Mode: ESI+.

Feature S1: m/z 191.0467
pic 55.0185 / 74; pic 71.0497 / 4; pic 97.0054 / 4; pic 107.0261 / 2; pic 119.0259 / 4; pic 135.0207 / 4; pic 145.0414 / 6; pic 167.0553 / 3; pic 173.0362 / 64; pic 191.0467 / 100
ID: Tentative composition C7H12O4P+. Retention time: 4 s.
Peak assignments: 55.0185 C3H3O+; 71.0497 C4H7O+; 97.0054 CH6O3P+; 135.0207 C4H8O3P+; 173.0362 C7H10O3P+; 191.0467 C7H12O4P+ precursor

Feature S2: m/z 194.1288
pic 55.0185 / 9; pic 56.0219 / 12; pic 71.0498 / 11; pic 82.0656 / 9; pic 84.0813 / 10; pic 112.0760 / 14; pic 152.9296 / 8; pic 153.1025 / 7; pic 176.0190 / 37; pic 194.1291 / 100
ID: Tentative composition C10H16N3O+. This spectrum alone may not be enough to confirm it. Retention time: 6 s.
Peak assignments: 55.0185 C3H3O+; 71.0498 C4H7O+; 82.0656 C5H8N+; 84.0813 C5H10N+; 112.0760 C6H10NO+; 153.1025 C8H13N2O+; 194.1291 C10H16N3O+ precursor
Chance of each structure for C10H15N3O [M+H]+: Sabcomeline, CON=C(C#N)C1CN2CCC1CC2 13%; 3-[2-cyanoethyl(4-oxobutyl)amino]propanenitrile, N#CCCN(CCC#N)CCCC=O 3%; something else 84%

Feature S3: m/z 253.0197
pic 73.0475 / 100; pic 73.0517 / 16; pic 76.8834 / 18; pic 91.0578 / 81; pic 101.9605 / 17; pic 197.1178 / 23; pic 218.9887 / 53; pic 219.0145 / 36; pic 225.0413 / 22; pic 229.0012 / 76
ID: Reads as iron adduct ion (FeC7H17O4S+). This scan alone may not settle the call. Retention time: 7 s.

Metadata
Source given for the study: environmental samples
Acquired on: Q Exactive HF
Preparation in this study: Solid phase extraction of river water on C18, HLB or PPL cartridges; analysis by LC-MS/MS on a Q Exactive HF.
Extract: PPL solid phase extraction
Material: river water dissolved organic matter
Title: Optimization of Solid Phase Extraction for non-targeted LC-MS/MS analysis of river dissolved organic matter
